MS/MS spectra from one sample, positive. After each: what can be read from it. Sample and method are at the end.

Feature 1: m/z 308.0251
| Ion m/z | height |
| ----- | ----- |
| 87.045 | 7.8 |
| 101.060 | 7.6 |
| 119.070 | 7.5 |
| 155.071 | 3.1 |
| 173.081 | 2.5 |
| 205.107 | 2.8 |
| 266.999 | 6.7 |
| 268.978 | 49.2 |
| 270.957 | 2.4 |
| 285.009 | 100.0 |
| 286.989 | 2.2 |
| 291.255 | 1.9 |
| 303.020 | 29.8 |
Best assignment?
Likely siloxane background ion. RT 372 s.

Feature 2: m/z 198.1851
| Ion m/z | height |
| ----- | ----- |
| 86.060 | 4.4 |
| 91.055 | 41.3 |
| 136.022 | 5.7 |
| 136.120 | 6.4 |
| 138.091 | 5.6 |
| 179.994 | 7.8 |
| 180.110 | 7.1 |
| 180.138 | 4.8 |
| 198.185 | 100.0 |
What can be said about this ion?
Best ion formula, uncertain: C12H24NO+. RT 336 s.
Candidates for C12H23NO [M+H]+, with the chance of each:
  4-(2,2,3-trimethylcyclopentyl)butanamide, CC1CCC(CCCC(N)=O)C1(C)C: 17%
  not listed: 83%

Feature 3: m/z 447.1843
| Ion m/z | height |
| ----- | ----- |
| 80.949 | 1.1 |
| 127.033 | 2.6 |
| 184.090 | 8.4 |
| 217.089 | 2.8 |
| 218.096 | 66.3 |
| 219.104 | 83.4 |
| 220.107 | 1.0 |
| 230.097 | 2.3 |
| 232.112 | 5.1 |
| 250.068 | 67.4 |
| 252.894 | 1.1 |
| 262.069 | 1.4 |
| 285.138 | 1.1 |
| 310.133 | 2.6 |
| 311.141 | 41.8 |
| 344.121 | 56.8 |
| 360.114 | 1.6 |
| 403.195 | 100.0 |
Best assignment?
Neutral losses: CO2 to 403.195. Best ion formula, uncertain: C25H27N4O2S+. RT 371 s.

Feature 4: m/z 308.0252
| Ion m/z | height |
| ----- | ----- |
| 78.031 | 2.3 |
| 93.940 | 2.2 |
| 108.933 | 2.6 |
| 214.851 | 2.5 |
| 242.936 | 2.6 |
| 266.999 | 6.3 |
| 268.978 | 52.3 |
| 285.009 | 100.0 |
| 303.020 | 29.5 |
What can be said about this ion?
Likely siloxane background ion. RT 337 s.

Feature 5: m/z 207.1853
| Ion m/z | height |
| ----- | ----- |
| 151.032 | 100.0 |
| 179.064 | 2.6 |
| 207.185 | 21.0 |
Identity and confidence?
Best ion formula, uncertain: C13H23N2+. Much of the strong signal is not assigned to this ion. RT 407 s.

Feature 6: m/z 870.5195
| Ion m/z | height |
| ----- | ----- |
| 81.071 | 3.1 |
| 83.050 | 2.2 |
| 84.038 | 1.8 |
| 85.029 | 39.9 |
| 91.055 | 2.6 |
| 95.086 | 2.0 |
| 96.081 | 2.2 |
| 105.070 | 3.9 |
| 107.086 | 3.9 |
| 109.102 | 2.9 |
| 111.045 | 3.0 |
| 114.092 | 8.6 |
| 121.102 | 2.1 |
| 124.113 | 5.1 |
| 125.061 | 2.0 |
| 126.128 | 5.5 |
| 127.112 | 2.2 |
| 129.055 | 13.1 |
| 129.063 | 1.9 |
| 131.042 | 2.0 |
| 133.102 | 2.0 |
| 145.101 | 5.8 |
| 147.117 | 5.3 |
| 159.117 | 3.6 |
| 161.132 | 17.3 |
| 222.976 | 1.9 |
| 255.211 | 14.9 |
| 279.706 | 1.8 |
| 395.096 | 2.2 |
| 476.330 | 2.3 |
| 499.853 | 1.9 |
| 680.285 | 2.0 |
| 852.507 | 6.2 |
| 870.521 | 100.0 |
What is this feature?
[M+H]+ of C45H75NO15; a weak lead is CC1CCC2(NC1)OC1CC3C4CCC5CC(OC6OC(CO)C(OC7OC(C)C(O)C(O)C7O)C(O)C6OC6OC(C)C(O)C(O)C6O)CCC5(C)C4CCC3(C)C1C2C or something close to it. Class: Steroids and steroid derivatives. RT 370 s.
Candidates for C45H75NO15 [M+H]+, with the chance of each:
  CC1CCC2(NC1)OC1CC3C4CCC5CC(OC6OC(CO)C(OC7OC(C)C(O)C(O)C7O)C(O)C6OC6OC(C)C(O)C(O)C6O)CCC5(C)C4CCC3(C)C1C2C: 15%
  CC1CCC2C(C)C3C(CC4C5CCC6CC(OC7OC(CO)C(O)C(OC8OC(CO)C(O)C(O)C8O)C7OC7OC(C)C(O)C(O)C7O)CCC6(C)C5CCC43C)N2C1: 3%
  not listed: 82%

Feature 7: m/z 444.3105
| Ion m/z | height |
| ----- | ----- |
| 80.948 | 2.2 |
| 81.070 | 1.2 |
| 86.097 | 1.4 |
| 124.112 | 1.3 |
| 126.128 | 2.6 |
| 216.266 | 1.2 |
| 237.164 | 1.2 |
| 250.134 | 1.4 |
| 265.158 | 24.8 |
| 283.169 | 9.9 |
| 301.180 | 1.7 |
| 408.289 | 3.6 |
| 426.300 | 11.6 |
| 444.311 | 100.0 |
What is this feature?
C27H42NO4+; most likely C27H41NO4 as [M+H]+. No structure assigned. RT 339 s.

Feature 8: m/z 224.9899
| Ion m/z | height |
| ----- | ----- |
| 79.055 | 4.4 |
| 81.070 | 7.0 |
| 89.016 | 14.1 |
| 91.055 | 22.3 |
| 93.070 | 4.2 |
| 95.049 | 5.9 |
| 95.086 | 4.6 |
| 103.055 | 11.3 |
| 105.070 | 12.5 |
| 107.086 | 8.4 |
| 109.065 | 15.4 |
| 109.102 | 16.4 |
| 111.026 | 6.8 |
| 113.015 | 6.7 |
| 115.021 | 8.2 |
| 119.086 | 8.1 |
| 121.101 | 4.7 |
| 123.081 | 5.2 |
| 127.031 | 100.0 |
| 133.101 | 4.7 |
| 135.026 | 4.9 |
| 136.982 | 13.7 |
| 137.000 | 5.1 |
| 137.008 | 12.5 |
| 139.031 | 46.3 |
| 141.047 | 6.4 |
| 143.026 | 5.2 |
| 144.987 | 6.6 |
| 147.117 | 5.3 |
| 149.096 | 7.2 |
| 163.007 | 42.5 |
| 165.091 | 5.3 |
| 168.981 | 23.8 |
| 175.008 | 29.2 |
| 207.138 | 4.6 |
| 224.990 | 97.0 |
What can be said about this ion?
Best ion formula, uncertain: C8H11Cl2OS+. RT 400 s.

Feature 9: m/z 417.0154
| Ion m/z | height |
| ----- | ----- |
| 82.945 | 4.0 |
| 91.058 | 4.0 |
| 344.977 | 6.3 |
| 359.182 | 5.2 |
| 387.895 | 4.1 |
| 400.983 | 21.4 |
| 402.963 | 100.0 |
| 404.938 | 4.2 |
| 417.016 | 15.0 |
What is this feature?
Likely inorganic or metal-containing ion. RT 411 s.

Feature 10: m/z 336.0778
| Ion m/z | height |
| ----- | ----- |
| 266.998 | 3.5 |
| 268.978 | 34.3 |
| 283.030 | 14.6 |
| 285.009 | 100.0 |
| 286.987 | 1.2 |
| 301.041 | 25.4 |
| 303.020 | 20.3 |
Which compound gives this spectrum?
Likely siloxane background ion. RT 334 s.

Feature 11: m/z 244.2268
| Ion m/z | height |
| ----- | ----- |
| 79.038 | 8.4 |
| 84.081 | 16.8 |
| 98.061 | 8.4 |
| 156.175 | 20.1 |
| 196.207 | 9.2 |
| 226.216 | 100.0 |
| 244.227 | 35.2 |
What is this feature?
Neutral losses: H2O to 226.216. C14H30NO2+; most likely C14H29NO2 as [M+H]+. No structure assigned. RT 402 s.
Candidates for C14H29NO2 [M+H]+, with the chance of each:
  3-dehydrotetradecasphinganine, CCCCCCCCCCCC(=O)C(N)CO: 11%
  not listed: 89%

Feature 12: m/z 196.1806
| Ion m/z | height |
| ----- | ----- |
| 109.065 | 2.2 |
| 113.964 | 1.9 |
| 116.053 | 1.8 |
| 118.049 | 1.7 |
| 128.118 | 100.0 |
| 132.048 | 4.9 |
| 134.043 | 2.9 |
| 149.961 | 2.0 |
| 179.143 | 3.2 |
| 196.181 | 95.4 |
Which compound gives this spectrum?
Neutral losses: C5H8 to 128.118. Best ion formula, uncertain: C11H22N3+. RT 352 s.
Candidates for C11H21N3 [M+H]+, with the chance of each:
  Pterogynidine, CC(C)=CCNC(=N)NCC=C(C)C: 13%
  pterogynine, CC(C)=CCN(CC=C(C)C)C(=N)N: 4%
  not listed: 83%

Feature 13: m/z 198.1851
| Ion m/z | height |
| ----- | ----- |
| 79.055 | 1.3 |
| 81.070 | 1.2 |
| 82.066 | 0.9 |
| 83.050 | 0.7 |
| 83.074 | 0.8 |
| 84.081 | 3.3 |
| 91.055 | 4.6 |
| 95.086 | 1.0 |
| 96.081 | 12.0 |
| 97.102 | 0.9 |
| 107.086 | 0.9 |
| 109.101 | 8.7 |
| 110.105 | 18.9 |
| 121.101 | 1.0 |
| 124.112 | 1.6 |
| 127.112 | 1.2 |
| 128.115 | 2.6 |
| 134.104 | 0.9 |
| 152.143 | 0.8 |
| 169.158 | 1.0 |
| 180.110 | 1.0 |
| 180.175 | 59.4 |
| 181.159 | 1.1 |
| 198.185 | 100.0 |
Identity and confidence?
Neutral losses: H2O to 180.175. C12H24NO+; most likely C12H23NO as [M+H]+. No structure assigned. RT 388 s.

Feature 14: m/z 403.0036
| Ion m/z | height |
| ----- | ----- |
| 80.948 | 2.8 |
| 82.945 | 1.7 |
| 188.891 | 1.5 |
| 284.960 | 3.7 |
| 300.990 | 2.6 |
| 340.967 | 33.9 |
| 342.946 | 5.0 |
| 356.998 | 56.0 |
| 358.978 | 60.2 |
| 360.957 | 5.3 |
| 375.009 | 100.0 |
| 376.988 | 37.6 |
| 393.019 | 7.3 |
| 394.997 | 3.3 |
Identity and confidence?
Neutral losses: CO to 375.009, CH2O2 to 356.998. Ranked ion formulas (unconfirmed): C19H12ClO6S+ (score 0.14, explains 76%). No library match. RT 334 s.

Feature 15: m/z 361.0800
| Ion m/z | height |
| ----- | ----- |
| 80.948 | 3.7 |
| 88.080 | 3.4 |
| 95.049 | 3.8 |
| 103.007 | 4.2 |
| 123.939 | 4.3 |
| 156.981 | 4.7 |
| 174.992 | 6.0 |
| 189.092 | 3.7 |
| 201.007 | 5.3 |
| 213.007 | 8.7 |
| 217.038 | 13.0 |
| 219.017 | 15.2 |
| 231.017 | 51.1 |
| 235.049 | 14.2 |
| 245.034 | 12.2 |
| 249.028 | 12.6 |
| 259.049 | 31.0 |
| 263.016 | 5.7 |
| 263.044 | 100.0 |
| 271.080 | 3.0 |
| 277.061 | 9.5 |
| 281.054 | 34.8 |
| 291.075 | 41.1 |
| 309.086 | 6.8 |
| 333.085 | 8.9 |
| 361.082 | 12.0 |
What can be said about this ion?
Likely metal adduct ion. RT 408 s.

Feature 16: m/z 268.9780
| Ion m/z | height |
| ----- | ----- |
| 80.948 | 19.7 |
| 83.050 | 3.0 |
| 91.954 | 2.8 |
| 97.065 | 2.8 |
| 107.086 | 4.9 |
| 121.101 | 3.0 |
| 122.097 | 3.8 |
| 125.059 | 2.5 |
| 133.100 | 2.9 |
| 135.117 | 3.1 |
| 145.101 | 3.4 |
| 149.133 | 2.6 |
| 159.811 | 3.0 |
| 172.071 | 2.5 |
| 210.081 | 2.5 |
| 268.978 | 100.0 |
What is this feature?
No formula scored well. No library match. RT 333 s.

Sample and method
Source given for the study: environmental samples
Instrument: Q Exactive
Preparation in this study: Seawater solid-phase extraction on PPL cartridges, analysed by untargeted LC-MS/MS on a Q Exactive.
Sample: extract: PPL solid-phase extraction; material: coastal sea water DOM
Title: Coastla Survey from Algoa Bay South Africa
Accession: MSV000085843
